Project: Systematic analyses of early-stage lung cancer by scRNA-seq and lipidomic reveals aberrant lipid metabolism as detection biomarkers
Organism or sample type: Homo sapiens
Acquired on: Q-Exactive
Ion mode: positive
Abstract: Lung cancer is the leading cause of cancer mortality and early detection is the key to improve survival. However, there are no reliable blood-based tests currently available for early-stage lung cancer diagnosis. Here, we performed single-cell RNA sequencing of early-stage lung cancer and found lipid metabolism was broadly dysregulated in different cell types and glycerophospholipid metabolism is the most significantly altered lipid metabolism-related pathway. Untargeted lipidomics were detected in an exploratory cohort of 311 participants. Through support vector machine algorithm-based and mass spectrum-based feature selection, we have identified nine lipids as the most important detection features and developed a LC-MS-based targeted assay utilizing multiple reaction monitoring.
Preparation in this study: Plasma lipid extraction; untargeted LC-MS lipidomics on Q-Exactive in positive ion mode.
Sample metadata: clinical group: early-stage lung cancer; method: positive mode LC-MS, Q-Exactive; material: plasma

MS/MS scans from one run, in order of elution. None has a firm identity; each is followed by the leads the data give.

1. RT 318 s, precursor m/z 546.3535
57.071 (4, C4H9+), 59.061 (4), 71.086 (4), 86.097 (21, C5H12N+), 88.113 (20, C5H14N+), 91.928 (2), 91.934 (4), 95.086 (4), 104.108 (100, C5H14NO+), 146.982 (21, C2H5NaO4P+), 184.074 (5), 341.306 (9, C21H41O3+), 487.281 (55, C23H45NaO7P+), 488.284 (7), 546.354 (53, precursor)
Interpretation: C26H54NNaO7P+; most likely C26H54NO7P as [M+Na]+. No structure assigned.

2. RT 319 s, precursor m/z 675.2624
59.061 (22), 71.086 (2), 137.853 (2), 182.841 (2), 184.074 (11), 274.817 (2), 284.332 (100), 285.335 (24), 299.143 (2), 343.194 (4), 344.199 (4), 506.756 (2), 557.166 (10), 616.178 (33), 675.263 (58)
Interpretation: Tentative composition C33H50KO8P2+. This ion alone may not settle the call. Some main peaks are unassigned, so the spectrum may be mixed.

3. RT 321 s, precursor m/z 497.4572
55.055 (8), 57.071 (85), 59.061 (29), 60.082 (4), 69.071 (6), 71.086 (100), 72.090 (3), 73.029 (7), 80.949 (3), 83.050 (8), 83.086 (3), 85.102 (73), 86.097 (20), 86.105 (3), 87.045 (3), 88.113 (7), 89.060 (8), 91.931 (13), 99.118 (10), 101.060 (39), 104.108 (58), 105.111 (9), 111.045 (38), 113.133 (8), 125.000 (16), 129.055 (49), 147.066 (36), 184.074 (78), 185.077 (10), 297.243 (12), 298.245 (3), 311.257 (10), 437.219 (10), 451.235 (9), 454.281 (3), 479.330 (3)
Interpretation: By mass alone: 113.133 C8H17+, 104.108 C5H14NO+, 99.118 C7H15+, 89.060 C4H9O2+, 88.113 C5H14N+, 86.097 C5H12N+, 85.102 C6H13+, 73.029 C3H5O2+, 71.086 C5H11+, 69.071 C5H9+, 59.061 C2H7N2+, 57.071 C4H9+, 55.055 C4H7+. Commonly read as 104.108 (choline), though other structures fit. Formula: undetermined. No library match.

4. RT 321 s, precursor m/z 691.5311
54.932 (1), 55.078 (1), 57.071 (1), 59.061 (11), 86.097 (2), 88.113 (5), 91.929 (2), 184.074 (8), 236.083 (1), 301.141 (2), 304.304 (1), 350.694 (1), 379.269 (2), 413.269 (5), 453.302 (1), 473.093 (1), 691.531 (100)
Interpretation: By mass alone: 88.113 C5H14N+, 86.097 C5H12N+, 59.061 C2H7N2+, 57.071 C4H9+. Formula: undetermined. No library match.

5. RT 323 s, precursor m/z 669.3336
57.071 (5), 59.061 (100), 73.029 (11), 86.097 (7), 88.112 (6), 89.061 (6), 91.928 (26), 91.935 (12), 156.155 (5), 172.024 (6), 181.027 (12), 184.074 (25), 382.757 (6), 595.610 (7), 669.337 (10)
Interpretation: Tentative composition C34H55O9P2+. A better scan would help confirm this. Some main peaks are unassigned, so the spectrum may be mixed.

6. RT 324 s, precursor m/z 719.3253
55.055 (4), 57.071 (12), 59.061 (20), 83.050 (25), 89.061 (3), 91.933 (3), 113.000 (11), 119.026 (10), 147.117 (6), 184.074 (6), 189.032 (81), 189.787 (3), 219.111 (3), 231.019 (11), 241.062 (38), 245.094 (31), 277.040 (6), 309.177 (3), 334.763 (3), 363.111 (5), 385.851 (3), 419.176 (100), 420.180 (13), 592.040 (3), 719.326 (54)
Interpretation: By mass alone: 147.117 C11H15+, 59.061 C2H7N2+, 57.071 C4H9+. Formula: undetermined. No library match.

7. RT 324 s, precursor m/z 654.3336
57.071 (11, C4H9+), 59.061 (12), 83.050 (11, C5H7O+), 88.113 (3), 91.055 (2), 91.930 (10), 147.117 (18, C11H15+), 161.133 (3), 184.075 (2), 260.995 (2), 337.024 (23), 393.087 (20, C15H23O8P2+), 525.184 (5, C25H35O8P2+), 581.242 (6, C29H43O8P2+), 637.307 (100, C33H51O8P2+), 637.414 (3), 638.310 (28)
Interpretation: [M+NH4]+ of C33H50O8P2; best candidate, uncertain: CC(C)(C)c1ccc(OP2(=O)OCC3(CO2)COP(=O)(Oc2ccc(C(C)(C)C)cc2C(C)(C)C)OC3)c(C(C)(C)C)c1.
Ranked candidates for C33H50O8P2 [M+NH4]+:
  CC(C)(C)c1ccc(OP2(=O)OCC3(CO2)COP(=O)(Oc2ccc(C(C)(C)C)cc2C(C)(C)C)OC3)c(C(C)(C)C)c1 (61%)
  none of these (39%)

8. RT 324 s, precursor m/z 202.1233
145.089 (1), 173.084 (2), 174.092 (43, C11H12NO+), 175.095 (4), 202.123 (100, precursor)
Interpretation: [M+H]+ of C13H15NO; best candidate, uncertain: 6-ethoxy-2,4-dimethylquinoline, CCOc1ccc2nc(C)cc(C)c2c1.
Ranked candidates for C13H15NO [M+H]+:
  6-ethoxy-2,4-dimethylquinoline, CCOc1ccc2nc(C)cc(C)c2c1 (67%)
  none of these (33%)
